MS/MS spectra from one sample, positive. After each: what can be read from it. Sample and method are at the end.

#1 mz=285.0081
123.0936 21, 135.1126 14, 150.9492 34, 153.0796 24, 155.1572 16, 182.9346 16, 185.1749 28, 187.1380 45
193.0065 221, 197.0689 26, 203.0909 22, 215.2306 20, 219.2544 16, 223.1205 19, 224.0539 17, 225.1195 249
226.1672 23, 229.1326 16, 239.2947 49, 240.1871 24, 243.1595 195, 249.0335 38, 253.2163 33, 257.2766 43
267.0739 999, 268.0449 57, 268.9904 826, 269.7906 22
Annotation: Reads as inorganic or metal-containing ion. A better scan would help confirm this. (p = 0.78). Retention 26.6 min.

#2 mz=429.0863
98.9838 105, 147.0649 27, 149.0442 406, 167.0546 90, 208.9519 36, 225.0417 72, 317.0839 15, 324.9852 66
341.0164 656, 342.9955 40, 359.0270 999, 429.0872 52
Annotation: Reads as siloxane background ion. (p = 0.95). Retention 26.6 min.

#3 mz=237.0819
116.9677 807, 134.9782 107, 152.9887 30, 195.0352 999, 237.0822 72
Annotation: Probably not a sample metabolite as such: calcium adduct ion, CaC8H21O3S+. (p = 0.93). Retention 26.6 min.

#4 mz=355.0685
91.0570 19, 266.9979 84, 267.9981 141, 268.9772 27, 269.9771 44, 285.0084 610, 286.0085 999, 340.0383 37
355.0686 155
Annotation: Reads as siloxane background ion. A better scan would help confirm this. (p = 0.93). Retention 26.7 min.

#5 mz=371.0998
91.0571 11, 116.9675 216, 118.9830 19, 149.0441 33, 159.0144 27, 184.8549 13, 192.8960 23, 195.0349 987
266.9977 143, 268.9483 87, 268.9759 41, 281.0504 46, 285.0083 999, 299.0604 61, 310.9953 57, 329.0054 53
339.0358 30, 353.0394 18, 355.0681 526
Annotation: Reads as siloxane background ion. (p = 0.95). Retention 26.7 min.

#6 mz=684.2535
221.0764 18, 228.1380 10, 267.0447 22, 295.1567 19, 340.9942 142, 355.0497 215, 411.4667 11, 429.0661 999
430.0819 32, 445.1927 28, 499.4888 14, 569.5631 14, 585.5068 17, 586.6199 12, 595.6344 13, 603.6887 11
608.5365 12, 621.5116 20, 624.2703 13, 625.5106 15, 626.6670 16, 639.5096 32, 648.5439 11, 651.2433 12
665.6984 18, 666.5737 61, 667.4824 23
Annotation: Reads as siloxane background ion. A better scan would help confirm this. (p = 0.93). Retention 26.8 min.

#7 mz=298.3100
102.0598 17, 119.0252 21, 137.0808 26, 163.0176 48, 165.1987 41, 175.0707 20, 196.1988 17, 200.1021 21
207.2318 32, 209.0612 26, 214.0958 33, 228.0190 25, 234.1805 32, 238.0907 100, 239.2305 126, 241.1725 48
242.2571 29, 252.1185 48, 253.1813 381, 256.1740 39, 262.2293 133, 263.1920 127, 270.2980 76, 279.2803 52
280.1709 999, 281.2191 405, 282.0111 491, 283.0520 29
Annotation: Ion formula probably C19H40NO+. A better scan would help confirm this. Some main peaks are unassigned, so the spectrum may be mixed. Retention 26.8 min.

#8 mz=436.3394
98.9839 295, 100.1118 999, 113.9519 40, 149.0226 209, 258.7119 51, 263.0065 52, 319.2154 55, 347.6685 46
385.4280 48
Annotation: Tentative formulas, best first: C26H46NO4+ (44% of fragment height). Small ions: 100.1118 C6H14N+. Retention 26.9 min.

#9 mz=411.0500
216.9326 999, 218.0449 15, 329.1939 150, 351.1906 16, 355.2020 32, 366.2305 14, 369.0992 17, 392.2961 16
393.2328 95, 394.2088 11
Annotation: Tentative formulas, best first: C13H19N2O9S2+ (43% of fragment height). Retention 27.2 min.

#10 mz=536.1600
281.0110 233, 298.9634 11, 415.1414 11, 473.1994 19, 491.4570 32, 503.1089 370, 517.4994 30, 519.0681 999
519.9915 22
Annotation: Reads as siloxane background ion. A better scan would help confirm this. (p = 0.93). Retention 27.4 min.

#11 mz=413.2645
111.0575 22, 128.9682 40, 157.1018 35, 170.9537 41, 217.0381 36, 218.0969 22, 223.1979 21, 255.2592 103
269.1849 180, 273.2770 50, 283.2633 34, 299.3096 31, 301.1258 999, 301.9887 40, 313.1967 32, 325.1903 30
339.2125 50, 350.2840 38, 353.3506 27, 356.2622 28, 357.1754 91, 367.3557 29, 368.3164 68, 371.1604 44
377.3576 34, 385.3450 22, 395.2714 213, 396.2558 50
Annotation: Ion formula probably C24H38NaO4+. A better scan would help confirm this. Some main peaks are unassigned, so the spectrum may be mixed. Retention 27.5 min.

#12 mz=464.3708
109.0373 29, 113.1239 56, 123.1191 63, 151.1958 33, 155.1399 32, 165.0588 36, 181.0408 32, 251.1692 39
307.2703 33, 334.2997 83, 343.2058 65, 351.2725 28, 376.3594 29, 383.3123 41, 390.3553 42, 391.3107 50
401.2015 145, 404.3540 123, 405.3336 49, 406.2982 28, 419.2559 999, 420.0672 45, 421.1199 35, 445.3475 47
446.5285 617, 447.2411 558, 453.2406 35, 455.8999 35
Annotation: Ion formula probably C28H50NO4+. Some main peaks are unassigned, so the spectrum may be mixed. Retention 27.5 min.

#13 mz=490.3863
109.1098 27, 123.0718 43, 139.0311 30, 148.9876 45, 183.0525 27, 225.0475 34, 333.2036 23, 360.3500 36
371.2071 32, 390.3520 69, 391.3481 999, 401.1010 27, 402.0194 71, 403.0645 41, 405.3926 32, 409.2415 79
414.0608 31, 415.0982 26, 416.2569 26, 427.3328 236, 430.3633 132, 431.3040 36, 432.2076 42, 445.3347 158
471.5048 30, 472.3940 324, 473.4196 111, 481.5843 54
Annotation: Ion formula probably C30H52NO4+. A better scan would help confirm this. Retention 27.6 min.

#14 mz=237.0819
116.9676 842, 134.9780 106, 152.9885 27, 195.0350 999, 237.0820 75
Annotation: Probably not a sample metabolite as such: calcium adduct ion, CaC8H21O3S+. (p = 0.93). Retention 27.7 min.

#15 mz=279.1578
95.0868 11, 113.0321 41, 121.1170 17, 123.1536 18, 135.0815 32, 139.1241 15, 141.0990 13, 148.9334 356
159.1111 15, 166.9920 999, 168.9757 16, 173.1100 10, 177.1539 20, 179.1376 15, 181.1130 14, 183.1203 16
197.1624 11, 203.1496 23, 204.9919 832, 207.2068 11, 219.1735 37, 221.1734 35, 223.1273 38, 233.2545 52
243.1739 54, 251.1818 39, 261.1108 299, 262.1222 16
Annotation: Ion formula C16H23O4+; adduct and structure open. A better scan would help confirm this. Some main peaks are unassigned, so the spectrum may be mixed. Retention 27.8 min.

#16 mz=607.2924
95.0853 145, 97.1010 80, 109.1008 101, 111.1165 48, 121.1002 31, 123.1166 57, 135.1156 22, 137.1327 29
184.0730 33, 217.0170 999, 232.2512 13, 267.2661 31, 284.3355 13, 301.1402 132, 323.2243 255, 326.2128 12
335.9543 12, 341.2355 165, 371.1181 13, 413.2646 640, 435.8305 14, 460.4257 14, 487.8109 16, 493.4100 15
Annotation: Small ions: 123.1166 C9H15+, 109.1008 C8H13+, 97.1010 C7H13+, 95.0853 C7H11+. Retention 27.8 min.

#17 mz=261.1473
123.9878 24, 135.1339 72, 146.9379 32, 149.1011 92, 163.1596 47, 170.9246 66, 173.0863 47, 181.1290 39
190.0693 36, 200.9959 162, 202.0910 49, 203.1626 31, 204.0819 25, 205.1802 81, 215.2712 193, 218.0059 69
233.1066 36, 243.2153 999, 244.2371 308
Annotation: Ion formula probably C16H21O3+. Another ion of the same compound would help confirm this. Some main peaks are unassigned, so the spectrum may be mixed. Retention 27.9 min.

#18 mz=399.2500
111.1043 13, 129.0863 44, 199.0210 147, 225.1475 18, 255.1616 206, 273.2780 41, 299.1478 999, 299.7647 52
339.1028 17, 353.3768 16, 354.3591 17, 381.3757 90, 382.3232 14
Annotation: Ion formula C18H40O7P+; adduct and structure open. A better scan would help confirm this. Some main peaks are unassigned, so the spectrum may be mixed. Retention 28.1 min.

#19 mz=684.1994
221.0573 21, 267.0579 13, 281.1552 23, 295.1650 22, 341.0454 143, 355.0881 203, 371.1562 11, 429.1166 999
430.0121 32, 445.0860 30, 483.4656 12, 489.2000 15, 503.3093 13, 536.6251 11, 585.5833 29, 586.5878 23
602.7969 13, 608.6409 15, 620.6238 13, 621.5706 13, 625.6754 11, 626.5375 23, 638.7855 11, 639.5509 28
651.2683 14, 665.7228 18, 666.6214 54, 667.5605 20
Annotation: Reads as siloxane background ion. A better scan would help confirm this. (p = 0.93). Retention 28.3 min.

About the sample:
Organism or sample type: Mus musculus
Mass spectrometer: LTQ Orbitrap Velos
Study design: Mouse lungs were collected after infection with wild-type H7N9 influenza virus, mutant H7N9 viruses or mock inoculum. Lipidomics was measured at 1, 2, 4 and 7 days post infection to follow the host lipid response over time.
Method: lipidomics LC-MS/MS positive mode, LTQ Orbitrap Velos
Material: lung
Time: 1 days
Title: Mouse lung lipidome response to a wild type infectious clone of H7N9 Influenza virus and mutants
